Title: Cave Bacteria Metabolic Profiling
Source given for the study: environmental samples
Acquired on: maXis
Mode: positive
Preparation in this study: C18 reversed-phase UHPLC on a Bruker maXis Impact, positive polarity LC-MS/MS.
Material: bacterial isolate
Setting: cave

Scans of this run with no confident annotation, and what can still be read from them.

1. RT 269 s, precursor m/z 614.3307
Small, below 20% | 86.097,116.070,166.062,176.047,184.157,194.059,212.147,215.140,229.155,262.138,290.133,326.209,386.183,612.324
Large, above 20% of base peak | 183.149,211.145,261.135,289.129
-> Best ion formula, uncertain: C30H44N7O7+. (p = 0.57)

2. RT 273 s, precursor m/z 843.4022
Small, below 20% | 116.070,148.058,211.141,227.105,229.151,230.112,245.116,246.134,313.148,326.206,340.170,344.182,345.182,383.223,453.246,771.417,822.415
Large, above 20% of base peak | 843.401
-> C41H56N8NaO10+; most likely C41H56N8O10 as [M+Na]+. No structure assigned. This ion alone may not settle the call. (p = 0.74)

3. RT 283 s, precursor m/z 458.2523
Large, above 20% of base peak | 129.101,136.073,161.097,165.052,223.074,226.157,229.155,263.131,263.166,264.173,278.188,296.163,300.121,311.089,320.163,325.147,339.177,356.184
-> C26H36NO6+; most likely C26H35NO6 as [M+H]+. No structure assigned. A better scan would help confirm this. (p = 0.76)

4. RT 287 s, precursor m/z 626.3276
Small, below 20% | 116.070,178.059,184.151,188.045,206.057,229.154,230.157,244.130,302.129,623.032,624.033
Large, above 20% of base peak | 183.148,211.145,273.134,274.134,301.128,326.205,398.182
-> C31H44N7O7+; most likely C31H43N7O7 as [M+H]+. No structure assigned. (p = 0.83)

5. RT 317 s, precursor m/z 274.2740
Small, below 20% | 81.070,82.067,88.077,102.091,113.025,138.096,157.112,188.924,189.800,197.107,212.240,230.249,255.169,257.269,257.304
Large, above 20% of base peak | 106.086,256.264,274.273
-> Best ion formula, uncertain: C16H36NO2+.

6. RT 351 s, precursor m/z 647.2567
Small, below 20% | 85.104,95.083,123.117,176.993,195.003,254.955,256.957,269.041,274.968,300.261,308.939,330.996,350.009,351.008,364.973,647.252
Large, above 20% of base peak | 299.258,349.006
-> C24H50NaO14P2+; most likely C24H50O14P2 as [M+Na]+. No structure assigned. (p = 0.78).
Chance of each structure for C24H50O14P2 [M+Na]+: 14% CCC(C)CCCCCCCCCCC(=O)OCC(O)COP(=O)(O)OCC(O)COP(=O)(O)OCC(O)CO (in silico); 4% CCCCCCCCCCCCCCC(=O)OCC(O)COP(=O)(O)OCC(O)COP(=O)(O)OCC(O)CO (in silico); 82% other

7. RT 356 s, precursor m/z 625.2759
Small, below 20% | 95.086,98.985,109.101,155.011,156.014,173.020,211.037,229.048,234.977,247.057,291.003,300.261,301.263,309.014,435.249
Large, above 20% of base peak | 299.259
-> Best ion formula, uncertain: C24H51O14P2+. Class: Glycerophospholipids. (p = 0.88)

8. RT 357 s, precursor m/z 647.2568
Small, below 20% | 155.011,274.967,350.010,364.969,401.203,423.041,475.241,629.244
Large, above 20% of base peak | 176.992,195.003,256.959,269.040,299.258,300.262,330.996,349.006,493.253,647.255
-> C24H50NaO14P2+; most likely C24H50O14P2 as [M+Na]+. No structure assigned. (p = 0.78).
Chance of each structure for C24H50O14P2 [M+Na]+: 7% CCC(C)CCCCCCCCCCC(=O)OCC(O)COP(=O)(O)OCC(O)COP(=O)(O)OCC(O)CO (in silico); 3% CCCCCCCCCCCCCCC(=O)OCC(O)COP(=O)(O)OCC(O)COP(=O)(O)OCC(O)CO (in silico); 90% other

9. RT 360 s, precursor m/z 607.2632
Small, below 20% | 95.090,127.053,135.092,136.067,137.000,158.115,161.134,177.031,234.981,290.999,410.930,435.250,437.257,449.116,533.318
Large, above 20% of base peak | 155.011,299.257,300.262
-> Best ion formula, uncertain: C24H49O13P2+. A better scan would help confirm this. (p = 0.72).
Chance of each structure for C24H48O13P2 [M+H]+: 12% CCCCCCCCCCCCCCC(=O)OCC(COP(=O)(O)OCC(O)COP(=O)(O)O)OC(=O)CC; 10% CCC(=O)OC(COC(=O)CCCCCCCCCCCC(C)C)COP(=O)(O)OCC(O)COP(=O)(O)O; 6% CCC(=O)OCC(COP(=O)(O)OCC(O)COP(=O)(O)O)OC(=O)CCCCCCCCCCCC(C)C; 6% CCCCCCCCCCCCC(=O)OCC(COP(=O)(O)OCC(O)COP(=O)(O)O)OC(=O)CCCC; 3% CCCCCCCCCCCCCCC(=O)OC(COC(=O)CC)COP(=O)(O)OCC(O)COP(=O)(O)O; 63% other

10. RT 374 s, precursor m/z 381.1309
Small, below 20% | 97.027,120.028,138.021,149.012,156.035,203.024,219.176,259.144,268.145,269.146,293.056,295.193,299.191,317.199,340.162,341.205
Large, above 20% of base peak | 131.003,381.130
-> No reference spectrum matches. Candidate ion formulas, none certain: C18H25N2O3S2+ 0.11.

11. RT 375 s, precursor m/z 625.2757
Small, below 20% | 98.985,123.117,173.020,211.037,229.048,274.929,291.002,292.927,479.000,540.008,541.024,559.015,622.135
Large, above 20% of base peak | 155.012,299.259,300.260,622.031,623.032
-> C24H51O14P2+; most likely C24H50O14P2 as [M+H]+. No structure assigned. Class: Glycerophospholipids. (p = 0.76)

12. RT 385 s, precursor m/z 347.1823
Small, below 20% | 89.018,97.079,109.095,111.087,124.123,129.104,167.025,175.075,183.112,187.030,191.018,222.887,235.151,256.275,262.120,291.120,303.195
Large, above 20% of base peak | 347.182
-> Best ion formula, uncertain: C18H28NaO5+. This ion alone may not settle the call.

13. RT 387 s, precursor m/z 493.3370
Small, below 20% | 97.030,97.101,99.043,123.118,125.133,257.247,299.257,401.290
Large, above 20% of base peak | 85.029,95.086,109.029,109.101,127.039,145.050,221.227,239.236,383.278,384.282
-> Tentatively CCCCCCCCCCCCCCCC(=O)OCC1OC(OCC(O)CO)C(O)C(O)C1O or a related isomer (C25H48O9, [M+H]+). (p = 0.50)

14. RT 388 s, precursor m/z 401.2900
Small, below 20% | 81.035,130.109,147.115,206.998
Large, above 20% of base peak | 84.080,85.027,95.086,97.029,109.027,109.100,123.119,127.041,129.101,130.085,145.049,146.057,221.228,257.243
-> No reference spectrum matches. Candidate ion formulas, none certain: C23H37N4O2+ 0.25. Neutral losses: C6H12O6 to 221.228. Fragments with one fitting formula: 123.119 C9H15+, 84.080 C5H10N+. Commonly read as 84.080 (lysine or pipecolate immonium), though other structures fit.

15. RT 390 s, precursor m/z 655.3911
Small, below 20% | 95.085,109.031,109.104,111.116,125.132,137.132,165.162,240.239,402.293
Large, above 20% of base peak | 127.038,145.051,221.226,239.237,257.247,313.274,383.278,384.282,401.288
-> Best ion formula, uncertain: C31H59O14+.

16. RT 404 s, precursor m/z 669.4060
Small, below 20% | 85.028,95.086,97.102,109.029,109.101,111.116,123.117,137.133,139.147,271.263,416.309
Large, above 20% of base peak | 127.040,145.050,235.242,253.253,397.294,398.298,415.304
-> Best ion formula, uncertain: C32H61O14+.

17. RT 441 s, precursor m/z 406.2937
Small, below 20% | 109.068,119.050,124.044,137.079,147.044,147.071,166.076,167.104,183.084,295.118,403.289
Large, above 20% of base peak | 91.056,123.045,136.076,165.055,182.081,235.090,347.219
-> Tentatively Tyr-C15:0, CCCCCCCCCCCCCCC(=O)NC(Cc1ccc(O)cc1)C(=O)O or a related isomer (C24H39NO4, [M+H]+). (p = 0.61).
Chance of each structure for C24H39NO4 [M+H]+: 22% Tyr-C15:0, CCCCCCCCCCCCCCC(=O)NC(Cc1ccc(O)cc1)C(=O)O; 4% methyl 3-(4-hydroxyphenyl)-2-(tetradecanoylamino)propanoate, CCCCCCCCCCCCCC(=O)NC(Cc1ccc(O)cc1)C(=O)OC; 74% other

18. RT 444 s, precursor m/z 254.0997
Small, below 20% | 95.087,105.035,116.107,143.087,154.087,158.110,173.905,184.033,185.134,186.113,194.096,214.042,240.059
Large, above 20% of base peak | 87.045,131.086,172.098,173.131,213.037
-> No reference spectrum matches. No formula scored well. Fragments with one fitting formula: 95.087 C7H11+, 87.045 C4H7O2+.

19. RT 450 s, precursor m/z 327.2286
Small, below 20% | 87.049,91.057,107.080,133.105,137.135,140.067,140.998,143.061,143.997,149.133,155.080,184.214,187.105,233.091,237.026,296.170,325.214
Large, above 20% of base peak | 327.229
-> The ion is C20H32NaO2+. This ion alone may not settle the call.

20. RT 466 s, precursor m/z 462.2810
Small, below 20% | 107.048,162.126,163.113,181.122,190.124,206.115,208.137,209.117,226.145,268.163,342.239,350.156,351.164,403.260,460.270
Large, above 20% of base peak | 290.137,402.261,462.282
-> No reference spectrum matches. No formula scored well. Neutral losses: C2H4O2 to 402.261.

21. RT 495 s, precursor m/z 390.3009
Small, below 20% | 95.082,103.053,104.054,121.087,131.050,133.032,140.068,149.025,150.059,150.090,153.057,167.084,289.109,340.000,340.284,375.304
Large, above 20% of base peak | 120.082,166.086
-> Likely Phe-C15:0, CCCCCCCCCCCCCCC(=O)NC(Cc1ccccc1)C(=O)O or a close isomer (C24H39NO3, [M+H]+). Class: Carboxylic acids and derivatives. (p = 0.75).
Chance of each structure for C24H39NO3 [M+H]+: 22% Phe-C15:0, CCCCCCCCCCCCCCC(=O)NC(Cc1ccccc1)C(=O)O; 78% other

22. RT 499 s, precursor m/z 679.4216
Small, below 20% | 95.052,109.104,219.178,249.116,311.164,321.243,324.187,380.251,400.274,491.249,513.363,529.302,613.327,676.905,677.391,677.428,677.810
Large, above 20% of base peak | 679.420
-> The ion is C39H60NaO8+. This ion alone may not settle the call.

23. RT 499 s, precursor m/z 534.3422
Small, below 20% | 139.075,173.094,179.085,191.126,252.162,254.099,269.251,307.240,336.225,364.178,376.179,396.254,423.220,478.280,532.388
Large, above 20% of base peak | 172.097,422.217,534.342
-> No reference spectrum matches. No formula scored well. Neutral losses: C4H8 to 478.280.

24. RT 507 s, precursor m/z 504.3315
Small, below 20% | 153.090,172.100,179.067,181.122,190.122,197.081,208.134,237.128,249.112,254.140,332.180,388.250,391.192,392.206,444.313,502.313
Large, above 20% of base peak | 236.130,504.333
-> C27H47NNaO6+; most likely C27H47NO6 as [M+Na]+. No structure assigned. A better scan would help confirm this. (p = 0.79)

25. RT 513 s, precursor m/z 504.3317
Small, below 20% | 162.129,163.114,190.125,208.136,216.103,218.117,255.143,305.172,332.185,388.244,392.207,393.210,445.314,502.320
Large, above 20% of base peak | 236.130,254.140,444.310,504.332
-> Best ion formula, uncertain: C27H47NNaO6+. (p = 0.61)
